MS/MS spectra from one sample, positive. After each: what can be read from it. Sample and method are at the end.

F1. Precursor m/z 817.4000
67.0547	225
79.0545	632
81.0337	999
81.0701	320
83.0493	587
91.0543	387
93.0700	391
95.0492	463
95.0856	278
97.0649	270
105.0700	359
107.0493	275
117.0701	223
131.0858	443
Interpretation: Fragments with one fitting formula: 131.0858 C10H11+, 105.0700 C8H9+, 93.0700 C7H9+, 91.0543 C7H7+, 79.0545 C6H7+. Commonly read as 91.0543 (benzyl or tropylium), though other structures fit. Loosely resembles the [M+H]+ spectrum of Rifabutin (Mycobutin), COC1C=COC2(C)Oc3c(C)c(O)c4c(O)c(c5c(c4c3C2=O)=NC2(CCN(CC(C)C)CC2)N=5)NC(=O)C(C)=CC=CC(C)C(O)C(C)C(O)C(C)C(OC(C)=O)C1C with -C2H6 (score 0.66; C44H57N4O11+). Retention 201 s.

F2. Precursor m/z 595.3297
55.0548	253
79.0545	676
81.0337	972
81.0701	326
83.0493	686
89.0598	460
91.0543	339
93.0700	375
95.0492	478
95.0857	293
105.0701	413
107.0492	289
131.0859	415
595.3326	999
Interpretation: Fragments with one fitting formula: 131.0859 C10H11+, 105.0701 C8H9+, 93.0700 C7H9+, 89.0598 C4H9O2+, 79.0545 C6H7+. Commonly read as 89.0598 (polyethylene glycol unit), though other structures fit. Tentative formulas, best first: C28H51O13+, score 0.18. Retention 202 s.

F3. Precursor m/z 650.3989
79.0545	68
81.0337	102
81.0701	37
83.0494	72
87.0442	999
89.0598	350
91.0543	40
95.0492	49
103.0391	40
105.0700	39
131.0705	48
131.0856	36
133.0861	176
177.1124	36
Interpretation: Fragments with one fitting formula: 89.0598 C4H9O2+, 87.0442 C4H7O2+, 79.0545 C6H7+. Commonly read as 89.0598 (polyethylene glycol unit), though other structures fit. Retention 204 s.

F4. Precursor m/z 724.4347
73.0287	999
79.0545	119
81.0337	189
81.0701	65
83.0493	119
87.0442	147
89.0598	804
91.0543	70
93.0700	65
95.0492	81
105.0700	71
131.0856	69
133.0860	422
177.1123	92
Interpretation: Fragments with one fitting formula: 105.0700 C8H9+, 89.0598 C4H9O2+, 87.0442 C4H7O2+, 79.0545 C6H7+, 73.0287 C3H5O2+. Commonly read as 89.0598 (polyethylene glycol unit), though other structures fit. Tentative formulas, best first: C31H66NO17+, score 0.12. Retention 206 s.

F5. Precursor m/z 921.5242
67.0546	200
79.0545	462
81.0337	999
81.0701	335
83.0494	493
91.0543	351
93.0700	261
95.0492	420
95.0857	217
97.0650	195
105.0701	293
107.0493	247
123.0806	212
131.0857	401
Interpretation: [M+Na]+ of C40H82O21, probably OCCOCCOCCOCCOCCOCCOCCOCCOCCOCCOCCOCCOCCOCCOCCOCCOCCOCCOCCOCCO. Another ion of the same compound would help confirm this. Retention 207 s.

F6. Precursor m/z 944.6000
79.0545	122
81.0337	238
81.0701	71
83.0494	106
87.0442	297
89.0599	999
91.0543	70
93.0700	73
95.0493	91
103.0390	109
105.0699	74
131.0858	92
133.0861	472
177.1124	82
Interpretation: Fragments with one fitting formula: 131.0858 C10H11+, 103.0390 C4H7O3+, 89.0599 C4H9O2+, 87.0442 C4H7O2+, 79.0545 C6H7+. Commonly read as 89.0599 (polyethylene glycol unit), though other structures fit. Retention 208 s.

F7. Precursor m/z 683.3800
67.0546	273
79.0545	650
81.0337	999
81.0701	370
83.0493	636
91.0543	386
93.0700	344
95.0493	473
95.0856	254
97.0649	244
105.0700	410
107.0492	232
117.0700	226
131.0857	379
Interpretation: Fragments with one fitting formula: 131.0857 C10H11+, 105.0700 C8H9+, 91.0543 C7H7+, 81.0701 C6H9+, 79.0545 C6H7+. Commonly read as 91.0543 (benzyl or tropylium), though other structures fit. Tentative formulas, best first: C39H55O10+, score 0.16. Retention 209 s.

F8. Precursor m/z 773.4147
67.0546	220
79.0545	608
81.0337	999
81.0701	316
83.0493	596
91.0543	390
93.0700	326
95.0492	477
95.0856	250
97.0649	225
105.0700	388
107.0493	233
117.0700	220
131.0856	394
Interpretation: Fragments with one fitting formula: 131.0856 C10H11+, 105.0700 C8H9+, 93.0700 C7H9+, 91.0543 C7H7+, 79.0545 C6H7+. Commonly read as 91.0543 (benzyl or tropylium), though other structures fit. Retention 211 s.

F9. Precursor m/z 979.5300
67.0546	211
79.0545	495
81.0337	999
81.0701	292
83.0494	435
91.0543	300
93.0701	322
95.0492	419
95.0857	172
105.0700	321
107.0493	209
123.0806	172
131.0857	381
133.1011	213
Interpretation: Fragments with one fitting formula: 131.0857 C10H11+, 105.0700 C8H9+, 93.0701 C7H9+, 91.0543 C7H7+, 79.0545 C6H7+. Commonly read as 91.0543 (benzyl or tropylium), though other structures fit. Retention 212 s.

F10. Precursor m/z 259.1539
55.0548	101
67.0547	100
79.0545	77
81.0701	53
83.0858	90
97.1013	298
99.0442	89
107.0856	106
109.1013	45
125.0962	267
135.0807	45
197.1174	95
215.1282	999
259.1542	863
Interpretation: Neutral losses: C6H10O5 to 97.1013. Tentatively 1,4,7-trioxacyclohexadecane-8,16-dione, O=C1CCCCCCCC(=O)OCCOCCO1 or a related isomer (C13H22O5, [M+H]+). Retention 213 s.
Possible structures (probability): 1,4,7-trioxacyclohexadecane-8,16-dione, O=C1CCCCCCCC(=O)OCCOCCO1 as [M+H]+, p=0.44 | 9-[2-(2-hydroxyethoxy)ethoxy]-9-oxononanoic acid, O=C(O)CCCCCCCC(=O)OCCOCCO as [M+H-H2O]+, p=0.05 | bis(2-hydroxyethyl) nonanedioate, O=C(CCCCCCCC(=O)OCCO)OCCO as [M+H-H2O]+, p=0.04 | none of these, p=0.47

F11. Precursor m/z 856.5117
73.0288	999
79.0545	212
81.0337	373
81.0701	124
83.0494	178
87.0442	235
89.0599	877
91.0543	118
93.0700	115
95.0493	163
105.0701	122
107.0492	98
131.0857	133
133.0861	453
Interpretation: Fragments with one fitting formula: 131.0857 C10H11+, 89.0599 C4H9O2+, 87.0442 C4H7O2+, 79.0545 C6H7+, 73.0288 C3H5O2+. Commonly read as 89.0599 (polyethylene glycol unit), though other structures fit. Retention 216 s.

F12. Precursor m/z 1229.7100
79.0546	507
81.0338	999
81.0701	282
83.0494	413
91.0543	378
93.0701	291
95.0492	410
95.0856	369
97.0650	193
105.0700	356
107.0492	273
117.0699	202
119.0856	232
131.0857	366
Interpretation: Fragments with one fitting formula: 131.0857 C10H11+, 105.0700 C8H9+, 95.0856 C7H11+, 91.0543 C7H7+, 79.0546 C6H7+. Commonly read as 91.0543 (benzyl or tropylium), though other structures fit. Retention 224 s.

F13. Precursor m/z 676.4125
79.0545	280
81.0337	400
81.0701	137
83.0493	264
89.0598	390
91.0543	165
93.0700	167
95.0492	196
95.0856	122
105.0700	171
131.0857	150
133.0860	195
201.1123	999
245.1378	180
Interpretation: Fragments with one fitting formula: 105.0700 C8H9+, 93.0700 C7H9+, 91.0543 C7H7+, 89.0598 C4H9O2+, 79.0545 C6H7+. Commonly read as 91.0543 (benzyl or tropylium), 89.0598 (polyethylene glycol unit), though other structures fit. Retention 233 s.

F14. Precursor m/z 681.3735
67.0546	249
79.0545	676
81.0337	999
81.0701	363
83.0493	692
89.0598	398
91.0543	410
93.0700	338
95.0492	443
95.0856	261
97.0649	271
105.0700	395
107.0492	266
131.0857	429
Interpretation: Fragments with one fitting formula: 131.0857 C10H11+, 105.0700 C8H9+, 91.0543 C7H7+, 89.0598 C4H9O2+, 79.0545 C6H7+. Commonly read as 91.0543 (benzyl or tropylium), 89.0598 (polyethylene glycol unit), though other structures fit. Retention 234 s.

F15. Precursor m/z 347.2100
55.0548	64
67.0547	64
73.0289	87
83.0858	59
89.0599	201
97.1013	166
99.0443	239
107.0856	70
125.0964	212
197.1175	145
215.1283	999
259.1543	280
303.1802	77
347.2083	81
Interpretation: Fragments with one fitting formula: 107.0856 C8H11+, 97.1013 C7H13+, 89.0599 C4H9O2+, 73.0289 C3H5O2+, 67.0547 C5H7+. Commonly read as 89.0599 (polyethylene glycol unit), though other structures fit. Retention 234 s.

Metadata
Acquired on: Q Exactive
Method: C18 RP-UHPLC Q Exactive positive
Run type: blank
Data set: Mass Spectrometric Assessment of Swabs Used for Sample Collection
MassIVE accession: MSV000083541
